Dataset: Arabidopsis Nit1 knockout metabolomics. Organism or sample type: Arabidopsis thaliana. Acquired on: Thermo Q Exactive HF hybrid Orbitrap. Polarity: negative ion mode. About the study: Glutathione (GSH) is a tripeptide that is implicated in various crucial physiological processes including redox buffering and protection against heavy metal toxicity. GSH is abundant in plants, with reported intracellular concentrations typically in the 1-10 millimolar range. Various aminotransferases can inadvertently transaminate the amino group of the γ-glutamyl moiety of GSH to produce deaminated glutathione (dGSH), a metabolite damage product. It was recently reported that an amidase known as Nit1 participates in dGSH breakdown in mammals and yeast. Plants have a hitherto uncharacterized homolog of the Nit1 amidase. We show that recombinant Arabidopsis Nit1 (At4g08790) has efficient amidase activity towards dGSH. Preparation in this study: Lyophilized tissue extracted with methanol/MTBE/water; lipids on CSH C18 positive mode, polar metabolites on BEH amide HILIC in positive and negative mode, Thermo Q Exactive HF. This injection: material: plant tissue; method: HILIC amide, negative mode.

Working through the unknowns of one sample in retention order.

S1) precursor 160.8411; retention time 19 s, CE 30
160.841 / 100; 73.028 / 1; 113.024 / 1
Likely inorganic or metal-containing ion. This scan alone may not settle the call. Confidence 0.76.

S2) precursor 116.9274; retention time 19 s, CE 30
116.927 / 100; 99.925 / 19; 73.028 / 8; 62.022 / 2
Likely inorganic or metal-containing ion. This scan alone may not settle the call. Confidence 0.78.

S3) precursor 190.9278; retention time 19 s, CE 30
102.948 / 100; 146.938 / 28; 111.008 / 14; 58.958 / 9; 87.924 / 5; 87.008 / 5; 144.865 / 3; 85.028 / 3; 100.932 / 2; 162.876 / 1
Likely inorganic or metal-containing ion. Confidence 0.80.

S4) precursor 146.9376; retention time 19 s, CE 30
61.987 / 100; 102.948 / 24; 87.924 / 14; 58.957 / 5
Likely inorganic or metal-containing ion. This scan alone may not settle the call. Confidence 0.71. The spectrum may be mixed.

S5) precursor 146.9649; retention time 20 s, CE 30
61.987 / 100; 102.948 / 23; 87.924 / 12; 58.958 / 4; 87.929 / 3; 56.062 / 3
Likely inorganic or metal-containing ion. This scan alone may not settle the call. Confidence 0.72.

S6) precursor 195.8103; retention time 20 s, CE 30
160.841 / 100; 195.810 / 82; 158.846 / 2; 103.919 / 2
Likely inorganic or metal-containing ion. This scan alone may not settle the call. Confidence 0.78.

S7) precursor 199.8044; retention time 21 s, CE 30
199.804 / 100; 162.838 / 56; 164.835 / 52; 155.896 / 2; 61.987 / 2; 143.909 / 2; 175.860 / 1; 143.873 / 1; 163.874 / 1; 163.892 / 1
Likely inorganic or metal-containing ion. This scan alone may not settle the call. Confidence 0.78.

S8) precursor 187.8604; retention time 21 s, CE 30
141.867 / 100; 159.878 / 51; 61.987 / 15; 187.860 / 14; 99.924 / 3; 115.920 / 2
Likely inorganic or metal-containing ion. Confidence 0.80.

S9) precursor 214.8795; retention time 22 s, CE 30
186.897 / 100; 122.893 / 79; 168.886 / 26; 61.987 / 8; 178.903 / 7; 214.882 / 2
Likely inorganic or metal-containing ion. Confidence 0.80.

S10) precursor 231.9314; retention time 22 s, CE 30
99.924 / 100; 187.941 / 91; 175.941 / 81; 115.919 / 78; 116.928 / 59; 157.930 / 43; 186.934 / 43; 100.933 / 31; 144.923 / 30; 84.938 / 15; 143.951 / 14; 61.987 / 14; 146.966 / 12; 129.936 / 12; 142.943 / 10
Likely inorganic or metal-containing ion. Confidence 0.80.

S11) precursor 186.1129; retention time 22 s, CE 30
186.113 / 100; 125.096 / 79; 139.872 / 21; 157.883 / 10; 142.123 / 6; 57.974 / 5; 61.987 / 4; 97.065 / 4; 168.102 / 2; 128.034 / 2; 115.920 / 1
[M-H]- of C9H17NO3; best candidate, uncertain: 9-amino-9-oxononanoic acid, NC(=O)CCCCCCCC(=O)O. Confidence 0.59.
Candidates for C9H17NO3 [M-H]-, with the chance of each: 59% 9-amino-9-oxononanoic acid, NC(=O)CCCCCCCC(=O)O | 4% 3-(2-amino-2-oxoethyl)-5-methylhexanoic acid, CC(C)CC(CC(N)=O)CC(=O)O | 37% other
Peak assignments: 97.065 = C6H9O- (C3H7NO2 lost) | 125.096 = C8H13O- (CH3NO2 lost) | 142.123 = C8H16NO- (CO2 lost) | 186.113 = C9H16NO3- (precursor)

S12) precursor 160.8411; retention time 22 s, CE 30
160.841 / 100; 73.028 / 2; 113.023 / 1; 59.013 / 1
Likely inorganic or metal-containing ion. This scan alone may not settle the call. Confidence 0.77.

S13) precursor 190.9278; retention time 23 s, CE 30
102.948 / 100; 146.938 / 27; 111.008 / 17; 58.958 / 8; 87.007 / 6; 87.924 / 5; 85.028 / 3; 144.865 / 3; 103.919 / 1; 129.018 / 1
Likely inorganic or metal-containing ion. Confidence 0.80.

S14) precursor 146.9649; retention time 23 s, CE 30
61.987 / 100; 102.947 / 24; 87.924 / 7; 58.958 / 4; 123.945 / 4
Likely inorganic or metal-containing ion. This scan alone may not settle the call. Confidence 0.74.

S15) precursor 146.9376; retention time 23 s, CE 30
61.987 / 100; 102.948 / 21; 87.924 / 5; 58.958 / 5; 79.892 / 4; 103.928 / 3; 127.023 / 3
Likely inorganic or metal-containing ion. This scan alone may not settle the call. Confidence 0.72. The spectrum may be mixed.
